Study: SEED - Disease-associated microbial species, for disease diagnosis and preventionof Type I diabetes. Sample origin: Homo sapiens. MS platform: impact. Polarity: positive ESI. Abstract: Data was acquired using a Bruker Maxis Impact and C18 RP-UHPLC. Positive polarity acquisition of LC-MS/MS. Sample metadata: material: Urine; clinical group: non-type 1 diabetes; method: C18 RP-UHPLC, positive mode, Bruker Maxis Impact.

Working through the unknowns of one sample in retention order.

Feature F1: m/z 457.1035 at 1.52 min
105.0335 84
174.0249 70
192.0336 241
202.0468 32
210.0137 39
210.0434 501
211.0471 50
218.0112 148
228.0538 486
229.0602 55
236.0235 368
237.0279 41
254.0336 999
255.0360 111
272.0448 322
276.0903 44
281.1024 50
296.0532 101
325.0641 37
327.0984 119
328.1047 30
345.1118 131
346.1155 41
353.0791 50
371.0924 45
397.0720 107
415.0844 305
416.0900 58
Ranked ion formulas (unconfirmed): C20H22N2NaO7S+ 0.14.

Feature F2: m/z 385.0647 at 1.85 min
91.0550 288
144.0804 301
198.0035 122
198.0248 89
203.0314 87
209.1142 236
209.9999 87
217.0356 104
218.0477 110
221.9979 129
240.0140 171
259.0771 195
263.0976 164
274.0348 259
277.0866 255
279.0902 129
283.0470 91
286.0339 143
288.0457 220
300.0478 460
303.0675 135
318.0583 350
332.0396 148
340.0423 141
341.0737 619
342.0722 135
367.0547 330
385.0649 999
Losses from the precursor: H2O to 367.0547. Small ions: 144.0804 C10H10N+.

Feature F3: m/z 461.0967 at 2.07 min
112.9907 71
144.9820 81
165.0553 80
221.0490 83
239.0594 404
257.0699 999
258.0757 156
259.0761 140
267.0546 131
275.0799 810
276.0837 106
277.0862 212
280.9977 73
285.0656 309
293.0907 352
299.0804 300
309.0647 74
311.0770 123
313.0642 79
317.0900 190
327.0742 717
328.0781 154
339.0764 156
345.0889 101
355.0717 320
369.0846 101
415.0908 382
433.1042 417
Losses from the precursor: CH2O2 to 415.0908, C6H8O6 to 285.0656.

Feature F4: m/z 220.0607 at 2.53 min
91.0540 137 C7H7+
98.9760 168
103.0542 61 C8H7+
105.0399 60
112.9901 75
116.0495 61 C8H6N+
116.9844 101
118.0661 227 C8H8N+
119.0475 159
120.0804 250 C8H10N+ (loss of C3O4)
121.0834 68
130.0663 133 C9H8N+ (loss of C2H2O4)
131.0016 68
144.0444 181 C9H6NO+ (loss of C2H4O3)
145.0520 86
146.0592 517
147.0439 98 C9H7O2+ (loss of C2H3NO2)
149.0129 93
162.0538 68
172.0503 101
173.0452 130
174.0558 999 C10H8NO2+ (loss of CH2O2)
175.0599 88
179.0008 65
192.0652 742 C10H10NO3+ (loss of CO)
197.0137 69
215.0246 99
220.0593 68 C11H10NO4+ precursor
Best ion formula, uncertain: C11H10NO4+. This spectrum alone may not be enough to confirm it. Confidence 0.61.
Ranked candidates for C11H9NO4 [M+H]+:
4-hydroxy-8-methoxyquinoline-2-carboxylic acid, COc1cccc2c(O)cc(C(=O)O)nc12: 0.22
none of these: 0.78

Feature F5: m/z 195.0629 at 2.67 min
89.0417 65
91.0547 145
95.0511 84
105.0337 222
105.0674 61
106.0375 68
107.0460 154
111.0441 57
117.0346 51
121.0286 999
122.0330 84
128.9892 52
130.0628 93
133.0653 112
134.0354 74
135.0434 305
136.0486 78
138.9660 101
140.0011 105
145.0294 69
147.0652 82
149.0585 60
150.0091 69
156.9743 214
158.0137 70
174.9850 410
Small ions: 111.0441 C6H7O2+.

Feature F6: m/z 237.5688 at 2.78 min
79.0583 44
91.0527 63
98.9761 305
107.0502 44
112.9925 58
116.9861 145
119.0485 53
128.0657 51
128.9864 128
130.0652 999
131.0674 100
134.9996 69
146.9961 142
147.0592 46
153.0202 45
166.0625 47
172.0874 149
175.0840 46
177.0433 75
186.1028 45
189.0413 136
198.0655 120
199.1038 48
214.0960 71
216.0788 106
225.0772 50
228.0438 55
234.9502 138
Unknown.

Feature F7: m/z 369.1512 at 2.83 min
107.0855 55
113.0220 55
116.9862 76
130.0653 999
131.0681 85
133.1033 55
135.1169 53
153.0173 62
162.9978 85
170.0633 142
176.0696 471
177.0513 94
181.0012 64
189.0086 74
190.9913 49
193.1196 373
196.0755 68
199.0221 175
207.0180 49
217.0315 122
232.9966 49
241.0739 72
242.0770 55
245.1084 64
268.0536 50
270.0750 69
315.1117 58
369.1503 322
Losses from the precursor: C6H8O6 to 193.1196. Small ions: 135.1169 C10H15+, 130.0653 C9H8N+, 107.0855 C8H11+.

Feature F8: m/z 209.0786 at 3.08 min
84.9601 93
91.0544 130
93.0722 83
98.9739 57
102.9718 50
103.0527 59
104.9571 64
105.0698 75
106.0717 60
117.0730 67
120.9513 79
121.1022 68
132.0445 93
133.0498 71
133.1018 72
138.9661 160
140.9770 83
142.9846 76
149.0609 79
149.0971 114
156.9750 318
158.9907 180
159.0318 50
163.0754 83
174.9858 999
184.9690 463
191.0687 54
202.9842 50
Best ion formula, uncertain: C9H14NaO4+. This spectrum alone may not be enough to confirm it. Some main peaks are unassigned, so the spectrum may be mixed.

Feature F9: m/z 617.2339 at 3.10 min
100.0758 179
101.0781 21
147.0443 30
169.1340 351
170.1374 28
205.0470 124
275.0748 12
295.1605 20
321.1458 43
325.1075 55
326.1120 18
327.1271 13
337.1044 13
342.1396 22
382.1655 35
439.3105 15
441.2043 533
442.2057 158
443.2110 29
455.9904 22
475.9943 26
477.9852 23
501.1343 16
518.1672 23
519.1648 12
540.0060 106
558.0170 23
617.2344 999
Small ions: 169.1340 C9H17N2O+, 100.0758 C5H10NO+.

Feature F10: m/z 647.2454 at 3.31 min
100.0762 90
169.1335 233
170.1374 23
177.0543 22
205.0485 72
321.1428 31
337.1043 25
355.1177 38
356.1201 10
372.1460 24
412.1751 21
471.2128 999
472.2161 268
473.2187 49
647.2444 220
Losses from the precursor: C6H8O6 to 471.2128. Small ions: 169.1335 C9H17N2O+, 100.0762 C5H10NO+. Ranked ion formulas (unconfirmed): C31H39N2O13+ 0.16.

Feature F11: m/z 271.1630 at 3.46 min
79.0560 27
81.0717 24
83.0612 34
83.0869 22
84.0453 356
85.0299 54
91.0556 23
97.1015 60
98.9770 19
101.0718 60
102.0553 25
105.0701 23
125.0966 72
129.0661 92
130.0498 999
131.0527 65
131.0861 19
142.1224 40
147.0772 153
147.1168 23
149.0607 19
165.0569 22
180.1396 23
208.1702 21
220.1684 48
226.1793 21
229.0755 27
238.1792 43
Small ions: 147.0772 C5H11N2O3+, 97.1015 C7H13+.

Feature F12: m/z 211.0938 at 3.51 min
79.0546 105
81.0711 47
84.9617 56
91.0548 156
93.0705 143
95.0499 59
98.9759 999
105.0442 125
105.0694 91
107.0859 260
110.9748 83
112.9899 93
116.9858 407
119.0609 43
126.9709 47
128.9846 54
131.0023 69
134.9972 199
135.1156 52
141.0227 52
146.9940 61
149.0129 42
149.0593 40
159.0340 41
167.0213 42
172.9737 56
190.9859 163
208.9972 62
The ion is C9H16NaO4+. This ion alone may not settle the call. Some main peaks are unassigned, so the spectrum may be mixed.

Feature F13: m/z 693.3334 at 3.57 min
93.0702 47 C7H9+
95.0864 28
107.0856 125 C8H11+
135.1169 694 C10H15+
136.1211 90
137.1311 42
141.0183 172 C6H5O4+
153.1277 999 C10H17O+
154.1303 104
159.0293 77 C6H7O5+
163.1135 26
165.1279 41 C11H17O+
171.1385 67 C10H19O2+
177.0400 36
223.1333 24
231.1370 26
247.1325 45 C15H19O3+
265.1451 96
266.1460 20
275.1267 39
283.1538 52 C15H23O5+
293.1384 100 C16H21O5+
311.1491 216 C16H23O6+
312.1541 37
329.1576 30
347.1683 36
369.1471 28
445.1367 19
Best ion formula, uncertain: C32H53O16+. Confidence 0.80.

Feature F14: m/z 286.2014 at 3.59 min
79.0561 23
84.0825 21
85.0295 999 C4H5O2+
86.0342 34
93.0722 25
97.1015 108 C7H13+
98.9767 35
107.0839 24
117.0703 26
123.0834 22
125.0982 41
143.0849 22
144.1033 87
145.1015 32
151.0708 23
153.0200 24
171.0370 22
181.0501 21
187.1108 22
189.0851 22
193.1228 24
197.0815 51
203.1060 22
227.0893 24
227.1261 206
233.1168 22
259.1212 40
286.2026 331 C15H28NO4+ precursor
The ion is C15H28NO4+. This scan alone may not settle the call. Confidence 0.96.

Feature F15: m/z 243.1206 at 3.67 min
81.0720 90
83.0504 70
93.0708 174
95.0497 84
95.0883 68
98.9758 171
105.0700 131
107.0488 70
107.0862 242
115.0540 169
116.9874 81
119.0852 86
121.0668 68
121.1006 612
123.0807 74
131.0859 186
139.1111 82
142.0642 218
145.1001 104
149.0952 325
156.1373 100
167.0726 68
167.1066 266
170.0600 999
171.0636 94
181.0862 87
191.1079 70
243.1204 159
Small ions: 131.0859 C10H11+, 119.0852 C9H11+, 115.0540 C9H7+, 107.0862 C8H11+, 105.0700 C8H9+.
